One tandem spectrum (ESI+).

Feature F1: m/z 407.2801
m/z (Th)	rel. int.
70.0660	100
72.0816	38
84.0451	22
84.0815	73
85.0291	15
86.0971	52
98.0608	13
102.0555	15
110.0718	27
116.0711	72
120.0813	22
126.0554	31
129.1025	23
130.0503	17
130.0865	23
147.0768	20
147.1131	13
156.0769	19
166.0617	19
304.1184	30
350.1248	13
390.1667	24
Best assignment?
Fragments with one fitting formula: 156.0769 C6H10N3O2+, 147.1131 C6H15N2O2+, 147.0768 C5H11N2O3+, 130.0503 C5H8NO3+, 120.0813 C8H10N+, 116.0711 C5H10NO2+, 110.0718 C5H8N3+, 102.0555 C4H8NO2+, 98.0608 C5H8NO+, 86.0971 C5H12N+, 85.0291 C4H5O2+, 84.0815 C5H10N+, 84.0451 C4H6NO+, 72.0816 C4H10N+, 70.0660 C4H8N+. tR 8.2 min.

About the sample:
Species: Mus musculus
MS platform: Q-Exactive
Study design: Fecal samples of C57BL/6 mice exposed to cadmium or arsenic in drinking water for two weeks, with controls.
Time: 2 weeks exposure
Strain: C57BL/6
Medium: drinking water
Material: feces
Method: nanoLC Q-Exactive positive DDA
Project: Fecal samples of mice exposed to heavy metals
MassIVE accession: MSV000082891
